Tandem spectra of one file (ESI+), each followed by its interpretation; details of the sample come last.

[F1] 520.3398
125.0013(5)|184.0728(100) "C5H15NO4P+"|185.0784(8)|479.3083(4)|502.3226(2)|517.3281(2)|520.3394(58) "precursor"
Assignment: Tentatively the lipid LPC 18:2 (C26H50NO7P, [M+H]+). This scan alone may not settle the call. (p = 0.54). Observed at 6.9 min.

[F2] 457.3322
109.1002(5) "C8H13+"|119.0857(5) "C9H11+"|121.1027(6)|135.1158(5) "C10H15+"|149.0952(21) "C10H13O+"|159.1184(7)|161.1328(6) "C12H17+"|173.1301(9)|175.1474(7) "C13H19+"|177.1636(17) "C13H21+"|185.1303(12)|187.1479(10) "C14H19+"|189.1634(12) "C14H21+"|191.1403(5)|191.1801(5) "C14H23+"|193.1599(8)|199.1493(8)|201.1619(5)|207.1738(7) "C14H23O+"|227.1790(5) "C17H23+"|231.1401(7)|233.1516(10)|245.1560(5)|253.1928(5)|259.1697(5) "C17H23O2+"|393.3141(18) "C28H41O+ (CH2O2 + H2O lost)"|394.3155(6)|411.3272(45) "C28H43O2+ (CH2O2 lost)"|412.3285(11)|421.3109(14) "C29H41O2+ (2 H2O lost)"|437.3123(5)|439.3195(27) "C29H43O3+ (H2O lost)"|440.3182(6)|455.3223(8)|455.3510(9)|457.3315(100) "precursor"
Assignment: C29H45O4+; most likely C29H44O4 as [M+H]+. No structure assigned. (p = 0.78). Observed at 6.9 min.

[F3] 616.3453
90.0408(3)|118.0858(3)|124.0124(3)|152.0665(3)|184.0320(3)|184.0692(3)|225.0141(3)|243.0263(12) "C6H12O8P+"|268.0490(4)|277.0890(3)|284.2992(2)|286.0667(100) "C12H14O8+•"|287.0681(10)|288.0786(3)|302.3051(8) "C18H40NO2+"|313.2719(10) "C19H37O3+"|331.2881(4)|355.2719(3)|396.2699(3)|440.3239(3)|441.3678(3)|453.2976(3)|516.3127(3)|521.3154(5)|532.2884(3)|533.3320(3)|595.4348(3)|598.3350(4)|599.3376(4)|613.2988(3)|613.3519(3)|613.4045(4)|613.4555(4)|614.3294(3)|614.3931(4)|616.3451(63) "precursor"
Assignment: Ion formula C27H55NO12P+; adduct and structure open. This scan alone may not settle the call. (p = 0.90). Observed at 6.9 min.

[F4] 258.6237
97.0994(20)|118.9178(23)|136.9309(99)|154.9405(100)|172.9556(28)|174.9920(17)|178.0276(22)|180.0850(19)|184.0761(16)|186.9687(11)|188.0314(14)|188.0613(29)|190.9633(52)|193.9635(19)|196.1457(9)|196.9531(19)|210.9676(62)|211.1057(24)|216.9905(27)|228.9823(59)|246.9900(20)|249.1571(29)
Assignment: Reads as inorganic or metal-containing ion. This scan alone may not settle the call. (p = 0.78). Observed at 6.9 min.

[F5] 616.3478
109.0300(6)|140.0737(5)|158.0906(5)|187.0648(4)|207.0109(5)|237.2122(5)|243.0262(10) "C6H12O8P+"|282.2823(6)|286.0673(66) "C8H17NO8P+"|287.0638(5)|288.0741(6)|289.0786(5)|299.2567(6) "C18H35O3+"|303.3108(6)|308.1177(6)|313.2750(25) "C22H35N+•"|319.1001(6)|337.2758(5)|378.2577(4)|411.2491(4) "C19H40O7P+"|436.2579(6)|441.3709(5)|484.3241(4)|496.2629(6)|531.2985(9)|532.3018(10) "C26H47NO8P+ (CH8O4 lost)"|535.2733(5)|539.2644(4)|549.2996(8)|550.3197(5)|598.3451(12)|599.3392(7)|613.3198(5)|613.3613(6)|614.3629(8)|616.3466(100) "precursor"
Assignment: C27H55NO12P+; most likely C27H54NO12P as [M+H]+. No structure assigned. This scan alone may not settle the call. (p = 0.83). Observed at 6.9 min.
Structure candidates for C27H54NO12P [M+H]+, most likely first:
  CCCCCCCCCCCCCCCC(=O)OCC(O)COP(=O)(O)OCCNCC1(O)OCC(O)C(O)C1O: 33%
  CCCCCCCCCCCCCCCC(=O)OC(CO)COP(=O)(O)OCCNCC1(O)OCC(O)C(O)C1O: 10%
  other: 57%

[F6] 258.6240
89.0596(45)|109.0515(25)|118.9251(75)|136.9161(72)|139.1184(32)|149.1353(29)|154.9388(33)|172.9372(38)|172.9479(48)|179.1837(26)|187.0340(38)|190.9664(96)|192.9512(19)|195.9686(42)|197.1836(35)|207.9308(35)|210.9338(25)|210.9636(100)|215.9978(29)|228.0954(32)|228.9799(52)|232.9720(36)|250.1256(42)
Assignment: Reads as inorganic or metal-containing ion. (p = 0.65). Observed at 6.9 min.

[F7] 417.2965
106.0509(49)|114.0658(9)|129.0959(7)|133.0646(69) "C9H9O+"|145.0592(26)|152.0799(11)|159.1196(8)|163.0716(24) "C5H11N2O4+"|187.0717(9) "C7H11N2O4+"|201.1618(10)|211.1654(8)|237.2222(40) "C16H29O+"|238.2223(8)|239.1427(7)|243.2028(7)|257.2375(7)|258.1259(7)|266.2491(13)|281.1334(23)|282.1320(9)|284.2548(17)|312.2540(100) "C18H34NO3+"|313.2552(28)|374.1996(7)|375.3054(7)|389.1839(9)|392.1560(9)|397.3116(14)|399.2858(74) "C21H39N2O5+ (H2O lost)"|399.3176(26)|400.2837(16)|415.1908(9)|415.2415(15)|415.2971(15)|415.3659(8)|417.2959(31) "precursor"
Assignment: Ion formula probably C21H41N2O6+. (p = 0.59). Observed at 6.9 min.

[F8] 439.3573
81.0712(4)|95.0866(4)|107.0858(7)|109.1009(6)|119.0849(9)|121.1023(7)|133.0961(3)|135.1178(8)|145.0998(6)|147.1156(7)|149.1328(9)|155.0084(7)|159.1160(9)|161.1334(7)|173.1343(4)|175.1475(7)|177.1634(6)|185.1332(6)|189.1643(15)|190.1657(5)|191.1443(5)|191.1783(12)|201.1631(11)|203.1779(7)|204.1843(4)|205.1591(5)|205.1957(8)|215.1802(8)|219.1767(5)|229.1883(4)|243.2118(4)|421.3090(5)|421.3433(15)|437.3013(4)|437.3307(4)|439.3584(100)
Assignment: Ion formula C30H47O2+; adduct and structure open. This scan alone may not settle the call. Observed at 7.0 min.

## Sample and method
MS platform: maXis
Run type: pooled QC
Project: CalTech murine model autism study
Accession: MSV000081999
